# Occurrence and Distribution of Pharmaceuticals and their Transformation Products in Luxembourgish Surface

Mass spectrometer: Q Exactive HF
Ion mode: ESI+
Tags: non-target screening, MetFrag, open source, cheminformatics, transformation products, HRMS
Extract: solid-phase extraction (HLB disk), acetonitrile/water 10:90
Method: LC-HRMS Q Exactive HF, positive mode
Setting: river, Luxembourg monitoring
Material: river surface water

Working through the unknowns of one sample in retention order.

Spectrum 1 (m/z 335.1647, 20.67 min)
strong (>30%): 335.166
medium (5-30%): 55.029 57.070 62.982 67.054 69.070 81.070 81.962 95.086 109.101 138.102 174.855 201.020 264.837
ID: Tentative formulas, best first: C22H23O3+ (score 0.67, explains 55%). Assuming C22H23O3+: fragment formulas: 109.101 C8H13+, 95.086 C7H11+, 81.070 C6H9+, 69.070 C5H9+, 67.054 C5H7+, 57.070 C4H9+.

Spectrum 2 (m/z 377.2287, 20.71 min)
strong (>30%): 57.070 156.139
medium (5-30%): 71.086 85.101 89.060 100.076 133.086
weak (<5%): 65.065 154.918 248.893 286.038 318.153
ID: Tentative formulas, best first: C17H33N2O7+ (score 0.76, explains 81%). Assuming C17H33N2O7+: assigned ions: 156.139 C9H18NO+, 133.086 C6H13O3+, 100.076 C5H10NO+, 89.060 C4H9O2+, 85.101 C6H13+, 71.086 C5H11+, 57.070 C4H9+.

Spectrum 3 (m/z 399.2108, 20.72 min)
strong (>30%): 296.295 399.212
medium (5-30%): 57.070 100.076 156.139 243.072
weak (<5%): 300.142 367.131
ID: Fragments with one fitting formula: 156.139 C9H18NO+, 100.076 C5H10NO+, 57.070 C4H9+.

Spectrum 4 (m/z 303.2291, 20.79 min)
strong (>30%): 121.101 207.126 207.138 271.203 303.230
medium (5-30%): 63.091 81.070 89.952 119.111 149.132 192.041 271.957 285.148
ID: Best ion formula, uncertain: C18H32NaO2+. A better scan would help confirm this.

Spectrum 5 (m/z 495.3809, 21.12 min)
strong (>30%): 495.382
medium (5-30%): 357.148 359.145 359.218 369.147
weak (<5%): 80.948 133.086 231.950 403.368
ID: Composition C31H52NaO3+; not identified further. Another ion of the same compound would help confirm this.

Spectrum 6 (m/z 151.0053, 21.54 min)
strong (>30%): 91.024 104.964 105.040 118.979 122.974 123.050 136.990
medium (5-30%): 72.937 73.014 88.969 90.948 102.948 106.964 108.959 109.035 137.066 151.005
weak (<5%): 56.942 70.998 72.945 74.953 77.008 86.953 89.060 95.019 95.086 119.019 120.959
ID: Likely iron adduct ion: FeC3H11O3+. (p = 0.97)

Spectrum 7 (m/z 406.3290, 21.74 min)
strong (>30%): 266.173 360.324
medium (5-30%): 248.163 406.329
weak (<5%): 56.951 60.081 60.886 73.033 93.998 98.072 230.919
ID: Best ion formula, uncertain: C23H45NNaO3+. (p = 0.51).
Peak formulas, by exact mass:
  m/z 406.329 precursor
  m/z 360.324 C22H43NNaO+ (CH2O2 lost)
  m/z 266.173 C13H25NNaO3+
  m/z 248.163 C13H23NNaO2+

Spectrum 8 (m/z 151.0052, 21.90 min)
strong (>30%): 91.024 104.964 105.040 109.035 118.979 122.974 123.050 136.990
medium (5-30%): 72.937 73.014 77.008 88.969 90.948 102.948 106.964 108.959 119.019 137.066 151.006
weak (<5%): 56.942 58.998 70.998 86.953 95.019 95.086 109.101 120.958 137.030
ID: Likely iron adduct ion: FeC3H11O3+. (p = 0.97)

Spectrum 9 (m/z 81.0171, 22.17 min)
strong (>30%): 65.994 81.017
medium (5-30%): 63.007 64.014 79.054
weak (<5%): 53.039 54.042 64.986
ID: Precursor loses H2O to 63.007.

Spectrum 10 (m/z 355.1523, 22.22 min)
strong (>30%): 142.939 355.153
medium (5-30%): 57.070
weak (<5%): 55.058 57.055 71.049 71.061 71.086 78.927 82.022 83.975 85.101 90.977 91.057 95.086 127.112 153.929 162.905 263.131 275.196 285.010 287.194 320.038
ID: Tentative formulas, best first: C15H32O3PS2+ (score 0.10, explains 66%). Fragments with one fitting formula: 127.112 C8H15O+, 95.086 C7H11+, 71.086 C5H11+, 57.070 C4H9+.

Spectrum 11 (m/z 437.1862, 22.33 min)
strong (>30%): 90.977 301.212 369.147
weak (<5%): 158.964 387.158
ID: Tentative formulas, best first: C18H34N2O6PS+ (score 0.15, explains 94%).

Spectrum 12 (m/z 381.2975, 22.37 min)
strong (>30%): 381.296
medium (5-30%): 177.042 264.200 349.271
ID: Best ion formula, uncertain: C21H42NaO4+.

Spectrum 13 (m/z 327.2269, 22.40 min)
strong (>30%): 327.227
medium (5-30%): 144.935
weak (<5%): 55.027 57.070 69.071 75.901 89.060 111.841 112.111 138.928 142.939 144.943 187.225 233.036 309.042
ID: Fragments with one fitting formula: 89.060 C4H9O2+, 57.070 C4H9+. Possible markers: 89.060 (polyethylene glycol unit).

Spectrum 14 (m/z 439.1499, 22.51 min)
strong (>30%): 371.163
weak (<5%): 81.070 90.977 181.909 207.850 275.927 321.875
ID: Tentative formulas, best first: C26H24NaO5+ (score 0.12, explains 64%).

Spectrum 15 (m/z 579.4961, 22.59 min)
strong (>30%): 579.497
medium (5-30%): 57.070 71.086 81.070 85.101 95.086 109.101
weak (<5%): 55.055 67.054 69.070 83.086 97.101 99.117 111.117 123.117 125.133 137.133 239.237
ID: Tentative formulas, best first: C36H67O5+ (score 0.47, explains 100%). Fragments with one fitting formula: 137.133 C10H17+, 125.133 C9H17+, 123.117 C9H15+, 111.117 C8H15+, 109.101 C8H13+, 97.101 C7H13+, 95.086 C7H11+, 85.101 C6H13+, 83.086 C6H11+, 81.070 C6H9+, 71.086 C5H11+, 69.070 C5H9+, 67.054 C5H7+, 57.070 C4H9+, 55.055 C4H7+.
